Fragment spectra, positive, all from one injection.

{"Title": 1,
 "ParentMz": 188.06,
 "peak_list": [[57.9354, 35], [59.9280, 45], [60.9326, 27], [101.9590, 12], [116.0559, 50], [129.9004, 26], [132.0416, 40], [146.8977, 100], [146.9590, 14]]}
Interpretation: Likely inorganic or metal-containing ion. This scan alone may not settle the call. Elutes at 16.4 min.

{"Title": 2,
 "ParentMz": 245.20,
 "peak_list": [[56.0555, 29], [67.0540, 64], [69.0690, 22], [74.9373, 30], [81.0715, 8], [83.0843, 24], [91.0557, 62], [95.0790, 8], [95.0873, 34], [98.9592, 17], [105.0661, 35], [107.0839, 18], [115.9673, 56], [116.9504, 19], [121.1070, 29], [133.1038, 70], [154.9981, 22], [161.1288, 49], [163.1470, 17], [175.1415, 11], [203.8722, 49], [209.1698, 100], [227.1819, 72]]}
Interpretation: Likely inorganic or metal-containing ion. This scan alone may not settle the call. Elutes at 16.4 min.

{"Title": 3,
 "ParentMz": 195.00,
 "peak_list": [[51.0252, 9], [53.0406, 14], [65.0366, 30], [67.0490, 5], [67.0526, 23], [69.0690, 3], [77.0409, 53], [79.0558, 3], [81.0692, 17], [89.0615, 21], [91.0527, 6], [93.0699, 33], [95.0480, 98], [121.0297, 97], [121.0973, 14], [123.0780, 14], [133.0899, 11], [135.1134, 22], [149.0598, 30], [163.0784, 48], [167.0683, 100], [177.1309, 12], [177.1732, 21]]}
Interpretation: Not annotated. Elutes at 16.4 min.

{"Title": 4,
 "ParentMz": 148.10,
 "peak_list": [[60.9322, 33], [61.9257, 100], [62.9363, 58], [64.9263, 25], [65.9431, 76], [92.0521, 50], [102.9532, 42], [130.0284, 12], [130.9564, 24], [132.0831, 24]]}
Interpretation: Likely inorganic or metal-containing ion. Elutes at 16.4 min.

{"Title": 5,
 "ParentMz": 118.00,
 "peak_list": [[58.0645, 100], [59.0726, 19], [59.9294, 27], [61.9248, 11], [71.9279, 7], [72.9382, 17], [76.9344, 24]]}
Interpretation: Likely inorganic or metal-containing ion. This scan alone may not settle the call. Elutes at 16.5 min.

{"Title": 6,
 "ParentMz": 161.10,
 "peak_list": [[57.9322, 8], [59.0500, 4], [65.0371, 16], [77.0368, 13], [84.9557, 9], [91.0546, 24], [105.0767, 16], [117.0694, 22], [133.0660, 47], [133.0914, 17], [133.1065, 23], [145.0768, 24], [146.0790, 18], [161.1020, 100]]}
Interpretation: No confident match or formula. Elutes at 16.5 min.

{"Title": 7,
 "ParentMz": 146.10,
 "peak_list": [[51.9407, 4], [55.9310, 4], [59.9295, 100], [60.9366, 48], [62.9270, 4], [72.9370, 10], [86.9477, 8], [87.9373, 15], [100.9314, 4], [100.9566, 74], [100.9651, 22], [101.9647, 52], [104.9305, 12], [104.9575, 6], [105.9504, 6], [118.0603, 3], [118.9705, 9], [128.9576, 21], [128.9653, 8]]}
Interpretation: Likely inorganic or metal-containing ion. Elutes at 16.5 min.

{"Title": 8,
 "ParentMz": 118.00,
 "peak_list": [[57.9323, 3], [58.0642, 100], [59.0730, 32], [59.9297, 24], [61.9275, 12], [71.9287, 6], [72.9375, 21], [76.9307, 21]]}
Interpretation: Likely inorganic or metal-containing ion. This scan alone may not settle the call. Elutes at 16.4 min.

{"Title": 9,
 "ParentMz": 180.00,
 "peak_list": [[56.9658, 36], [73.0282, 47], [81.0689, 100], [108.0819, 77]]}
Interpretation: Likely inorganic or metal-containing ion. This scan alone may not settle the call. Elutes at 16.4 min.

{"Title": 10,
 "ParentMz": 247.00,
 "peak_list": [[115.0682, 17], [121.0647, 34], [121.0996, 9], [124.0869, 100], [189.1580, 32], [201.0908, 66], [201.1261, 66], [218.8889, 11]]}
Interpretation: Likely inorganic or metal-containing ion. This scan alone may not settle the call. Elutes at 16.4 min.

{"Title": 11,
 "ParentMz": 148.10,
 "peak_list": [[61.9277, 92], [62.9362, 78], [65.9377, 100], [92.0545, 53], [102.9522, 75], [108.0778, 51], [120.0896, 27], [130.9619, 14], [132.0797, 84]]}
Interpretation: Likely inorganic or metal-containing ion. Elutes at 16.4 min.

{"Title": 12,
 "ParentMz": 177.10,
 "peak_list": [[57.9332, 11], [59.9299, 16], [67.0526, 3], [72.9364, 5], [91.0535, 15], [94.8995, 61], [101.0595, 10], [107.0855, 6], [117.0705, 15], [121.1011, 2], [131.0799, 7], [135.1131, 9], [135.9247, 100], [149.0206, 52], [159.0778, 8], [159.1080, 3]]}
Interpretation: Not annotated. Elutes at 16.5 min.

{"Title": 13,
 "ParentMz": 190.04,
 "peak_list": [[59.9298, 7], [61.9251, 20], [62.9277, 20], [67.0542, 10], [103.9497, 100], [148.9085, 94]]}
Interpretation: Likely inorganic or metal-containing ion. This scan alone may not settle the call. Elutes at 16.4 min.

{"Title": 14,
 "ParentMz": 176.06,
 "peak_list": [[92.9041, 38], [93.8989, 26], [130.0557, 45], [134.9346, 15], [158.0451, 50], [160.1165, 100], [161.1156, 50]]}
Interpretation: Likely inorganic or metal-containing ion. This scan alone may not settle the call. Elutes at 16.4 min.

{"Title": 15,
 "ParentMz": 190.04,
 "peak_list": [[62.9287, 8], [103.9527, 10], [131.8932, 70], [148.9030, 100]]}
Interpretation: Likely inorganic or metal-containing ion. This scan alone may not settle the call. Elutes at 16.4 min.

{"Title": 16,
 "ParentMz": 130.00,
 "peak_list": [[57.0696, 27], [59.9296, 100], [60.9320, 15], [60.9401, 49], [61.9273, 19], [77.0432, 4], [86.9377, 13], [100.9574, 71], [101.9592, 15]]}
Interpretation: Likely inorganic or metal-containing ion. Elutes at 16.4 min.

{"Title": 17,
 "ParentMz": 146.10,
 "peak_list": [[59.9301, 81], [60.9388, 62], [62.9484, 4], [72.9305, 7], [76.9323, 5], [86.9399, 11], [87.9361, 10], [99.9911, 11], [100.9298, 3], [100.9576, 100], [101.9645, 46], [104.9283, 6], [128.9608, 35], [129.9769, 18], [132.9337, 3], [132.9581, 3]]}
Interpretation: Likely inorganic or metal-containing ion. Elutes at 16.4 min.

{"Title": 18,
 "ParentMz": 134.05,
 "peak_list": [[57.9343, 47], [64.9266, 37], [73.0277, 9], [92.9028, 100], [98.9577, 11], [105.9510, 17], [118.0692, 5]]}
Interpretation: Likely inorganic or metal-containing ion. The spectrum may be mixed. Elutes at 16.4 min.

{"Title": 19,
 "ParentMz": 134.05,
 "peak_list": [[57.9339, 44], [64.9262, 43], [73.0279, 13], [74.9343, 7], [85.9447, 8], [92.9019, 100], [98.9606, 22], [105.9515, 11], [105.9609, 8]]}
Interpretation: Likely inorganic or metal-containing ion. Elutes at 16.4 min.

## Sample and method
Sample origin: Mus musculus
Acquired on: ABI Sciex 5600 TripleTOF
Material: serum
Treatment: untreated control
Genotype: wild type
Sample: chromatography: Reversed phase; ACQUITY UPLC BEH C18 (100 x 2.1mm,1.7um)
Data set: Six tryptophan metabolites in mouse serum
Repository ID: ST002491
